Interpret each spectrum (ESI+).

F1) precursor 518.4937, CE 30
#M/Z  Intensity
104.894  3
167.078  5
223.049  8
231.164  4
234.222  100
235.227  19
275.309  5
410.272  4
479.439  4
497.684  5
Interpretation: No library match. Candidate ion formulas, none certain: C34H64NO2+ (32% of fragment height). RT = 33.8 min

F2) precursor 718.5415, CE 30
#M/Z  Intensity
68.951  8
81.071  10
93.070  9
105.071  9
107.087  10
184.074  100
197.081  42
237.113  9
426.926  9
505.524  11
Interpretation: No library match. Candidate ion formulas, none certain: C46H72NO5+ (63% of fragment height). RT = 33.2 min

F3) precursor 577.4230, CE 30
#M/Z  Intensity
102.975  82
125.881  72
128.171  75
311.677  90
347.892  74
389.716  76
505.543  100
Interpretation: Composition C33H62KO5+; not identified further. Another ion of the same compound would help confirm this. Much of the strong signal is not assigned to this ion. RT = 34.6 min

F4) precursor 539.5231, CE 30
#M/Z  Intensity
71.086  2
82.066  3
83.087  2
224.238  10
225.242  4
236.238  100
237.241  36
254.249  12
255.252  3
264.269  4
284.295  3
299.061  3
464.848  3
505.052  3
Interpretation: Likely the lipid Cer 34:1;O2 (C34H67NO3, [M+H]+). What was isolated is the M+1 isotope of that ion. RT = 34.7 min

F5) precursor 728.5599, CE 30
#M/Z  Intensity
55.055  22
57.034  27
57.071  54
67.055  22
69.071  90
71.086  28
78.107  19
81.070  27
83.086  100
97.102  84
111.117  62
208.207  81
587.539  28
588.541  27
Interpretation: Tentative composition C41H79NO7P+. RT = 35.3 min.
Peak assignments: 55.055: C4H7+ | 57.034: C3H5O+ | 57.071: C4H9+ | 67.055: C5H7+ | 69.071: C5H9+ | 71.086: C5H11+ | 81.070: C6H9+ | 83.086: C6H11+ | 97.102: C7H13+ | 111.117: C8H15+ | 208.207: C14H26N+

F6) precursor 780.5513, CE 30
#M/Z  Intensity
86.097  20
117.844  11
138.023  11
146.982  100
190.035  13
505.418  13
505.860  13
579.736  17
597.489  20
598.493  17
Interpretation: Likely the lipid PC 34:2 (C42H80NO8P, [M+Na]+). RT = 33.0 min.
Peak assignments: 86.097: C5H12N+ | 146.982: C2H5NaO4P+ | 598.493: C37H67NaO4+•

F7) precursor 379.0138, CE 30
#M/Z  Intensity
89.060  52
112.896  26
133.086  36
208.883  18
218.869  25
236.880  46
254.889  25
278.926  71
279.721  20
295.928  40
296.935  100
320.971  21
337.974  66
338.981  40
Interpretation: Reads as inorganic or metal-containing ion. RT = 33.2 min

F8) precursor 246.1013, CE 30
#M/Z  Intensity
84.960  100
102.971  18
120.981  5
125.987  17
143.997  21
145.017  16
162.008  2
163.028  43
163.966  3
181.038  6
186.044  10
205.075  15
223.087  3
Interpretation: Likely calcium adduct ion: CaC9H20NO4+. RT = 34.6 min

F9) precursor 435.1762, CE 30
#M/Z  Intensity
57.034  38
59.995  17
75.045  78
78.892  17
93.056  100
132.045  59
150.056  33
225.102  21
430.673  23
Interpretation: Tentative composition C21H27N2O8+. RT = 35.3 min.
Candidates for C21H26N2O8 [M+H]+, with the chance of each: O=C(Nc1ccc(Cc2ccc(NC(=O)OCC(O)CO)cc2)cc1)OCC(O)CO (in silico): 0.18 | other: 0.82
Peak assignments: 57.034: C3H5O+ | 75.045: C3H7O2+ | 93.056: C3H9O3+ | 132.045: C8H6NO+ | 150.056: C8H8NO2+

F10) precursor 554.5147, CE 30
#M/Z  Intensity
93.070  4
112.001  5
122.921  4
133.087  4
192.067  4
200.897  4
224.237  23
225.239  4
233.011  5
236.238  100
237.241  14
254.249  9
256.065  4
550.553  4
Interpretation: Likely the lipid Cer 34:1;O3 (C34H67NO4, [M+H]+). RT = 33.3 min.
Peak assignments: 93.070: C7H9+ | 236.238: C16H30N+ | 254.249: C16H32NO+

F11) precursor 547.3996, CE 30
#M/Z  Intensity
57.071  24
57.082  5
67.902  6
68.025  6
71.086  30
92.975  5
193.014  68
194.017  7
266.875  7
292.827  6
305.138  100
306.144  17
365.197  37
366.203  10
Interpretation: Ion C33H55O6+, likely [M+H]+ of C33H54O6; structure open. Class: Benzene and substituted derivatives. RT = 33.4 min.
Candidates for C33H54O6 [M+H]+, with the chance of each: Tris(2-ethylhexyl)trimellitate, CCCCC(CC)COC(=O)c1ccc(C(=O)OCC(CC)CCCC)c(C(=O)OCC(CC)CCCC)c1: 0.30 | tris(6-methylheptyl) benzene-1,2,4-tricarboxylate, CC(C)CCCCCOC(=O)c1ccc(C(=O)OCCCCCC(C)C)c(C(=O)OCCCCCC(C)C)c1: 0.12 | trioctyl benzene-1,2,4-tricarboxylate, CCCCCCCCOC(=O)c1ccc(C(=O)OCCCCCCCC)c(C(=O)OCCCCCCCC)c1: 0.11 | tris(2-ethylhexyl) benzene-1,2,3-tricarboxylate, CCCCC(CC)COC(=O)c1cccc(C(=O)OCC(CC)CCCC)c1C(=O)OCC(CC)CCCC: 0.04 | tris(6-methylheptyl) benzene-1,2,3-tricarboxylate, CC(C)CCCCCOC(=O)c1cccc(C(=O)OCCCCCC(C)C)c1C(=O)OCCCCCC(C)C: 0.04 | other: 0.39
Peak assignments: 57.071: C4H9+ | 71.086: C5H11+ | 193.014: C9H5O5+ | 305.138: C17H21O5+ | 365.197: C20H29O6+

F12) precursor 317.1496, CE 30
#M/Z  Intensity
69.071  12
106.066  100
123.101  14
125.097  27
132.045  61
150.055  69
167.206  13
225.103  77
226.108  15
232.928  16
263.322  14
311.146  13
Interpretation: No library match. No confident formula. RT = 34.9 min

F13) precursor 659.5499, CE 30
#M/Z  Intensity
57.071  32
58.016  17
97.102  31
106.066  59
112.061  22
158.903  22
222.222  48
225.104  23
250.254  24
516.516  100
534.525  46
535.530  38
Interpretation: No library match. Candidate ion formulas, none certain: C37H76N2O5P+ (65% of fragment height). RT = 33.5 min

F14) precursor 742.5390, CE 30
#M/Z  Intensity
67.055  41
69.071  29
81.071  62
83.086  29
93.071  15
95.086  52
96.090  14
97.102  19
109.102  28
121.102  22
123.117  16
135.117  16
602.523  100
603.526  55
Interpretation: Composition C41H77NO8P+; not identified further. Class: Glycerophospholipids. RT = 34.0 min.
Peak assignments: 67.055: C5H7+ | 69.071: C5H9+ | 81.071: C6H9+ | 83.086: C6H11+ | 93.071: C7H9+ | 95.086: C7H11+ | 97.102: C7H13+ | 109.102: C8H13+ | 121.102: C9H13+ | 123.117: C9H15+ | 135.117: C10H15+

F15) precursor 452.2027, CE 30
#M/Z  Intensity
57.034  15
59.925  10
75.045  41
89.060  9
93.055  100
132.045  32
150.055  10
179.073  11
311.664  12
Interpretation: Ion C21H30N3O8+, likely [M+NH4]+ of C21H26N2O8; structure open. Class: Benzene and substituted derivatives. This scan alone may not settle the call. RT = 34.3 min.
Candidates for C21H26N2O8 [M+NH4]+, with the chance of each: O=C(Nc1ccc(Cc2ccc(NC(=O)OCC(O)CO)cc2)cc1)OCC(O)CO (in silico): 0.17 | O=C(Nc1ccc(Cc2ccc(NC(=O)OC(CO)CO)cc2)cc1)OC(CO)CO: 0.05 | other: 0.78
Peak assignments: 57.034: C3H5O+ | 75.045: C3H7O2+ | 89.060: C4H9O2+ | 93.055: C3H9O3+ | 132.045: C8H6NO+ | 150.055: C8H8NO2+ | 179.073: C13H9N+•

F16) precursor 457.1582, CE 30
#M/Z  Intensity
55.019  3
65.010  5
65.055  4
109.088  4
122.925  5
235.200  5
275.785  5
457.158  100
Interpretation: Composition C21H26N2NaO8+; not identified further. Another ion of the same compound would help confirm this. RT = 34.4 min

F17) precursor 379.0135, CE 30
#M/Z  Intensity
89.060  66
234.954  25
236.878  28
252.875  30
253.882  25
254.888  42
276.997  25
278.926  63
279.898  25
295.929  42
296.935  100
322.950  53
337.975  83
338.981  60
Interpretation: Reads as inorganic or metal-containing ion. RT = 34.9 min

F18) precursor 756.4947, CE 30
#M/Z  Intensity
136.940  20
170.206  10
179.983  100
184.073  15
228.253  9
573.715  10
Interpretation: Likely the lipid PE 34:1 (C39H76NO8P, [M+K]+). Another ion of the same compound would help confirm this. RT = 35.2 min.
Peak assignments: 179.983: C2H8KNO4P+

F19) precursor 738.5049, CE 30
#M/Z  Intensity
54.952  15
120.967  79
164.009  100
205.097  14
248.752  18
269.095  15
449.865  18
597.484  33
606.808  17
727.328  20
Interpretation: Ion C39H74NNaO8P+, likely [M+Na]+ of C39H74NO8P; structure open. Much of the strong signal is not assigned to this ion. RT = 33.6 min

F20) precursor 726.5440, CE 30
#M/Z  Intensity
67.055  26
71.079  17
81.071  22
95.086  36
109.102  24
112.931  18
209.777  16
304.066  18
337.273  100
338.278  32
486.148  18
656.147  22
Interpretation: Composition C41H77NO7P+; not identified further. This scan alone may not settle the call. RT = 35.1 min

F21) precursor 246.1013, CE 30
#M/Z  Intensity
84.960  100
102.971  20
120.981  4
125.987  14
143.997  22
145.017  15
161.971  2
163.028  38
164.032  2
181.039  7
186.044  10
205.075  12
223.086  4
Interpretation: Likely calcium adduct ion: CaC9H20NO4+. RT = 33.7 min

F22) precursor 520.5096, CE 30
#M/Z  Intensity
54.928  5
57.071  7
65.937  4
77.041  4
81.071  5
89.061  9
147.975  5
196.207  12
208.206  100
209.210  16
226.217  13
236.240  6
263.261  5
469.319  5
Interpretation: Likely the lipid Cer 34:1;O2 (C34H67NO3, [M+H-H2O]+). RT = 34.9 min.
Peak assignments: 57.071: C4H9+ | 81.071: C6H9+ | 196.207: C13H26N+ | 208.206: C14H26N+ | 226.217: C14H28NO+

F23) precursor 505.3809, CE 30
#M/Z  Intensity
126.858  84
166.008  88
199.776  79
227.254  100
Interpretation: Tentative composition C33H54KO+. Another ion of the same compound would help confirm this. Much of the strong signal is not assigned to this ion. RT = 34.5 min

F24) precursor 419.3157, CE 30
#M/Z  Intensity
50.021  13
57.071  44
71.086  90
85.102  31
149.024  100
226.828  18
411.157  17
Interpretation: Ion C26H43O4+, likely [M+H]+ of C26H42O4; structure open. Class: Benzene and substituted derivatives. RT = 33.4 min.
Candidates for C26H42O4 [M+H]+, with the chance of each: Diisononyl phthalate, CC(C)CCCCCCOC(=O)c1ccccc1C(=O)OCCCCCCC(C)C: 0.30 | Bis(3,5,5-trimethylhexyl) phthalate, CC(CCOC(=O)c1ccccc1C(=O)OCCC(C)CC(C)(C)C)CC(C)(C)C: 0.05 | bis(2,4-dimethylheptyl) benzene-1,2-dicarboxylate, CCCC(C)CC(C)COC(=O)c1ccccc1C(=O)OCC(C)CC(C)CCC: 0.03 | other: 0.62
Peak assignments: 57.071: C4H9+ | 71.086: C5H11+ | 85.102: C6H13+ | 149.024: C8H5O3+

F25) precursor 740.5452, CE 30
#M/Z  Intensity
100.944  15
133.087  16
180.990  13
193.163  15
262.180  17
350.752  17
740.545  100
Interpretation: Tentative composition C40H79KNO8+. Another ion of the same compound would help confirm this. RT = 33.1 min

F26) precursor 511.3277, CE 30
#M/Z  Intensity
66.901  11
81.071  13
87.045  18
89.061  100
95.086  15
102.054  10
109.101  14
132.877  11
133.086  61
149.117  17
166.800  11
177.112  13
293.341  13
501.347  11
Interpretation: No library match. No confident formula. RT = 33.9 min

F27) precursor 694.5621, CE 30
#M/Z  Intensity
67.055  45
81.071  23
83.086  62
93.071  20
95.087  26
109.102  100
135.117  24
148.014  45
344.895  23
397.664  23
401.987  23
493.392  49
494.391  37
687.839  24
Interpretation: Tentative composition C41H76NO7+. RT = 34.4 min.
Peak assignments: 67.055: C5H7+ | 81.071: C6H9+ | 83.086: C6H11+ | 93.071: C7H9+ | 95.087: C7H11+ | 109.102: C8H13+ | 135.117: C10H15+

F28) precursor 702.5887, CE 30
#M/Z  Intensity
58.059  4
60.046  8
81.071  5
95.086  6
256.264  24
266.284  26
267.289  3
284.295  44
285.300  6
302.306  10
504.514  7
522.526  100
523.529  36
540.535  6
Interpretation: Tentatively the lipid HexCer 34:0;O2 (C40H79NO8, [M+H]+). RT = 33.1 min.
Peak assignments: 81.071: C6H9+ | 95.086: C7H11+ | 256.264: C16H34NO+ | 266.284: C18H36N+ | 284.295: C18H38NO+ | 302.306: C18H40NO2+ | 504.514: C34H66NO+ | 522.526: C34H68NO2+ | 540.535: C34H70NO3+

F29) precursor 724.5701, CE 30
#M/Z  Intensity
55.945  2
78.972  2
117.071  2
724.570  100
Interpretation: Composition C40H79NNaO8+; not identified further. Another ion of the same compound would help confirm this. RT = 33.1 min

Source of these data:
Species named by the depositors: Reticulitermes speratus
Instrument: Q Exactive
Sample: sex: female; organism: Reticulitermes speratus; tissue: Secondary queen midgut content; isolate: SQMC_MT552
